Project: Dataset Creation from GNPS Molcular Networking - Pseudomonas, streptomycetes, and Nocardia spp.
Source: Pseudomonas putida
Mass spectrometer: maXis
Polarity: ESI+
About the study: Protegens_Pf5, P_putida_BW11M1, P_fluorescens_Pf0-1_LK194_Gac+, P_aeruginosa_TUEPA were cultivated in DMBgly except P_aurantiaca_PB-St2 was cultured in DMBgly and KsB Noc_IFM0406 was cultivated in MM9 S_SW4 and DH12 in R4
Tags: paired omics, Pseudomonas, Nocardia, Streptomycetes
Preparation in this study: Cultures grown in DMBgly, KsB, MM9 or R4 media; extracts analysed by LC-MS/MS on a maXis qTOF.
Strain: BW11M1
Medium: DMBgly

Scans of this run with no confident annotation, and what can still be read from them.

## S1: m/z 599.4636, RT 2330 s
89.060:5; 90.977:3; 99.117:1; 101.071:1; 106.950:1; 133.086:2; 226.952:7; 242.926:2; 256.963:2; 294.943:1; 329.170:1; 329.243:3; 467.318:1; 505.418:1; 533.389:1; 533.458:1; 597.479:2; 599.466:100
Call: Fragments with one fitting formula: 133.086 C6H13O3+, 101.071 C4H9N2O+, 99.117 C7H15+, 89.060 C4H9O2+. Possible markers: 133.086 (polyethylene glycol unit), 89.060 (polyethylene glycol unit).

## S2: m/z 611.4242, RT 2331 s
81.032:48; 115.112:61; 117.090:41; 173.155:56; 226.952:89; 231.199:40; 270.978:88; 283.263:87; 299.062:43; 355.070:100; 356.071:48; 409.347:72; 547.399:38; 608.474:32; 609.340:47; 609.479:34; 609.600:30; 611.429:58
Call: Fragments with one fitting formula: 173.155 C10H21O2+, 115.112 C7H15O+.

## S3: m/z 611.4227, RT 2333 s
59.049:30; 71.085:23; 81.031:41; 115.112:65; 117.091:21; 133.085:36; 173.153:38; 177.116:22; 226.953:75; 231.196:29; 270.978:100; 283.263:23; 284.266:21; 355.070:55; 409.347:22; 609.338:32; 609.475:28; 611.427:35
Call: Fragments with one fitting formula: 117.091 C6H13O2+, 115.112 C7H15O+, 59.049 C3H7O+.

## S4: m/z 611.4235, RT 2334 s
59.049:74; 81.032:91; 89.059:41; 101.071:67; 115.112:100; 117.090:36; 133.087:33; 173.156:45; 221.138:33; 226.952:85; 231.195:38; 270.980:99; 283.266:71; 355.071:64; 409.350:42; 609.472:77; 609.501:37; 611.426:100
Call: Fragments with one fitting formula: 115.112 C7H15O+, 101.071 C4H9N2O+, 59.049 C3H7O+.

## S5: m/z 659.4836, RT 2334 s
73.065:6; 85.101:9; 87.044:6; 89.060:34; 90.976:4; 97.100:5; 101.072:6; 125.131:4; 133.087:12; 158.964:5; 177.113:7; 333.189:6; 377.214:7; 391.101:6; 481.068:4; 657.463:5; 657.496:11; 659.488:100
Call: Fragments with one fitting formula: 133.087 C6H13O3+, 101.072 C4H9N2O+, 89.060 C4H9O2+, 87.044 C4H7O2+, 85.101 C6H13+, 73.065 C4H9O+. Possible markers: 133.087 (polyethylene glycol unit), 89.060 (polyethylene glycol unit).

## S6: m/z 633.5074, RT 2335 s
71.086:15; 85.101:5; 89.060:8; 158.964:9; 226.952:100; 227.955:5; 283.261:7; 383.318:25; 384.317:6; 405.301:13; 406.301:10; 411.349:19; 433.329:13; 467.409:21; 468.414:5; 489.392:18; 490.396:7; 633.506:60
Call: Fragments with one fitting formula: 89.060 C4H9O2+, 85.101 C6H13+, 71.086 C5H11+.

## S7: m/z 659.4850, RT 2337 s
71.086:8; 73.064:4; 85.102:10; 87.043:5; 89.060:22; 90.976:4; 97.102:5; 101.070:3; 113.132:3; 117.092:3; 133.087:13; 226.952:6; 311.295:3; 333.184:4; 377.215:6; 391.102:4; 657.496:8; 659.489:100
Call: Fragments with one fitting formula: 133.087 C6H13O3+, 97.102 C7H13+, 89.060 C4H9O2+, 85.102 C6H13+, 71.086 C5H11+. Possible markers: 133.087 (polyethylene glycol unit), 89.060 (polyethylene glycol unit).

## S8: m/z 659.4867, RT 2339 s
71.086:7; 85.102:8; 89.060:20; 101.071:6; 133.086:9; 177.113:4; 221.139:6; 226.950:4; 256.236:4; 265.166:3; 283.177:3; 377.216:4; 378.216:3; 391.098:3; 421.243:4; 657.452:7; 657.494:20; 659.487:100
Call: Fragments with one fitting formula: 133.086 C6H13O3+, 101.071 C4H9N2O+, 89.060 C4H9O2+, 85.102 C6H13+, 71.086 C5H11+. Possible markers: 133.086 (polyethylene glycol unit), 89.060 (polyethylene glycol unit).

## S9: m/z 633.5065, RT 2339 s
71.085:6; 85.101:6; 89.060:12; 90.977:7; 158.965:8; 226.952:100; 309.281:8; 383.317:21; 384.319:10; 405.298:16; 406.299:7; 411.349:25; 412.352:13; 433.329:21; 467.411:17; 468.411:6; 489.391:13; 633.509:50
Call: Composition C37H70NaO6+; not identified further. Likely class: Glycerolipids. A better scan would help confirm this. Estimated probability 0.92.

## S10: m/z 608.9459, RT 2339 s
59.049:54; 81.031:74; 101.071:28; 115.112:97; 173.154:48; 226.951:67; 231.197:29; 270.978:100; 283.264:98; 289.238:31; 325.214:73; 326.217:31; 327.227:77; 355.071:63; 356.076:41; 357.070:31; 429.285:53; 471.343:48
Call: Fragments with one fitting formula: 173.154 C10H21O2+, 115.112 C7H15O+, 101.071 C4H9N2O+, 59.049 C3H7O+.

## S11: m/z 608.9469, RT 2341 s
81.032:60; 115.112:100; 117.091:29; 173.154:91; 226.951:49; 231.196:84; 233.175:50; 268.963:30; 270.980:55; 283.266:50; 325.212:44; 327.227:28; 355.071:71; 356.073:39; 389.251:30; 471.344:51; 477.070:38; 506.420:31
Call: Fragments with one fitting formula: 173.154 C10H21O2+, 117.091 C6H13O2+, 115.112 C7H15O+.

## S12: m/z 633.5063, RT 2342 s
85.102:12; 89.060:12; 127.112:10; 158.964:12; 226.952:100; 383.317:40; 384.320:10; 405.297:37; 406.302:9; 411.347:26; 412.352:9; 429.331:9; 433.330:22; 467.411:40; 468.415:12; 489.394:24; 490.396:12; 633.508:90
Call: Best ion formula, uncertain: C37H70NaO6+. A better scan would help confirm this. Estimated probability 0.68.

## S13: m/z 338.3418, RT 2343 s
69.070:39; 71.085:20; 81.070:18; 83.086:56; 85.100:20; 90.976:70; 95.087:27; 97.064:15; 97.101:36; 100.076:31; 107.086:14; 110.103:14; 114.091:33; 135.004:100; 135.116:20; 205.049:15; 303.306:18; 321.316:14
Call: Fragment formulas: 83.086 C6H11+, 69.070 C5H9+. Best ion formula, uncertain: C22H44NO+. Estimated probability 0.85.

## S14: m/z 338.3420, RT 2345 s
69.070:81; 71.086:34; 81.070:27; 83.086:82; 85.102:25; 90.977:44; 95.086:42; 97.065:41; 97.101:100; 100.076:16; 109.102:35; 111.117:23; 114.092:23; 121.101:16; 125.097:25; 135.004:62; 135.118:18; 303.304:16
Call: Main product ions: 97.101 C7H13+, 95.086 C7H11+, 83.086 C6H11+, 69.070 C5H9+. Tentatively the lipid FA 22:1 amide (C22H43NO, [M+H]+). Estimated probability 0.55.

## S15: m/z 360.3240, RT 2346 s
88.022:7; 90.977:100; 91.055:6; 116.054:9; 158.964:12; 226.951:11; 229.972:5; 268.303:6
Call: Best ion formula, uncertain: C22H43NNaO+. This ion alone may not settle the call. Some main peaks are unassigned, so the spectrum may be mixed.

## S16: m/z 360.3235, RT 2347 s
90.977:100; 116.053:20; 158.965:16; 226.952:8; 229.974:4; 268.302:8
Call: Best ion formula, uncertain: C22H43NNaO+. This ion alone may not settle the call. Some main peaks are unassigned, so the spectrum may be mixed.

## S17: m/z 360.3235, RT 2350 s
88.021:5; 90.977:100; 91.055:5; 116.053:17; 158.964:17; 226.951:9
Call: Best ion formula, uncertain: C22H43NNaO+. This ion alone may not settle the call. Some main peaks are unassigned, so the spectrum may be mixed.

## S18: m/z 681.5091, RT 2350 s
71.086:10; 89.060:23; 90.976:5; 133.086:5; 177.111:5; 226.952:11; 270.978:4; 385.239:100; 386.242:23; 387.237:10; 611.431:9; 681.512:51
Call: Fragments with one fitting formula: 133.086 C6H13O3+, 89.060 C4H9O2+, 71.086 C5H11+. Possible markers: 89.060 (polyethylene glycol unit).

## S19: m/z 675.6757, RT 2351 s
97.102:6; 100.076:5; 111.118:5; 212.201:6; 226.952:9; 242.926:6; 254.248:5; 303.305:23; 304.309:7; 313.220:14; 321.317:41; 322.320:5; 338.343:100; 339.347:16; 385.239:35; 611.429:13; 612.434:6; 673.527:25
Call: Composition C44H87N2O2+; not identified further. A better scan would help confirm this.

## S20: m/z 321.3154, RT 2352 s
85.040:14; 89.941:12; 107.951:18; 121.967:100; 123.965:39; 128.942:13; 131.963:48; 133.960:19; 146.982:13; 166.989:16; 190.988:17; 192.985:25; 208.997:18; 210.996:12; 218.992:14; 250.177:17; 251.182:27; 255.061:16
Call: Best ion formula, uncertain: C22H41O+. A better scan would help confirm this. Some main peaks are unassigned, so the spectrum may be mixed.

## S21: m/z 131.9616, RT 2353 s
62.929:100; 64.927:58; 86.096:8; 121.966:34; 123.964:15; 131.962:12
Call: Likely inorganic or metal-containing ion. Estimated probability 0.80.

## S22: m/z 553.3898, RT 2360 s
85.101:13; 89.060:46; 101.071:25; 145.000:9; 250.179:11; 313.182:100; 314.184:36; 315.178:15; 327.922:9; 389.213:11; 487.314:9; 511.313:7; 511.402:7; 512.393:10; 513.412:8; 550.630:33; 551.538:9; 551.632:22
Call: Best ion formula, uncertain: C30H58NaO5S+. A better scan would help confirm this.

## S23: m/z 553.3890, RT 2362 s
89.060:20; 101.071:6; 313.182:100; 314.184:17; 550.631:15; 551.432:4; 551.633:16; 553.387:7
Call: Best ion formula, uncertain: C30H58NaO5S+. Estimated probability 0.58.
Possible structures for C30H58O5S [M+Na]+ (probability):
- Didodecyl 3,3'-sulphinylbispropionate, CCCCCCCCCCCCOC(=O)CC[S+]([O-])CCC(=O)OCCCCCCCCCCCC, p=0.38
- none of these, p=0.62

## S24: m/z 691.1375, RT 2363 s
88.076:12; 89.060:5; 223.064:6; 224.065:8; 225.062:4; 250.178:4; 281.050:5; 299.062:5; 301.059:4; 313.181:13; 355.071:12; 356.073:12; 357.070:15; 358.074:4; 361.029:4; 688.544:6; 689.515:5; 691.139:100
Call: Fragments with one fitting formula: 89.060 C4H9O2+, 88.076 C4H10NO+. Possible markers: 89.060 (polyethylene glycol unit).

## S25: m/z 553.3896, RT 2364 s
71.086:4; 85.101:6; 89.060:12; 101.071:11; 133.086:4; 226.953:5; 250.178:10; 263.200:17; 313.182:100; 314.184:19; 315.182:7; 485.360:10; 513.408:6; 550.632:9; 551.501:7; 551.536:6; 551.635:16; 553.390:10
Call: Best ion formula, uncertain: C30H58NaO5S+. A better scan would help confirm this. Estimated probability 0.67.
Possible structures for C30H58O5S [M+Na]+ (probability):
- Didodecyl 3,3'-sulphinylbispropionate, CCCCCCCCCCCCOC(=O)CC[S+]([O-])CCC(=O)OCCCCCCCCCCCC, p=0.24
- none of these, p=0.76
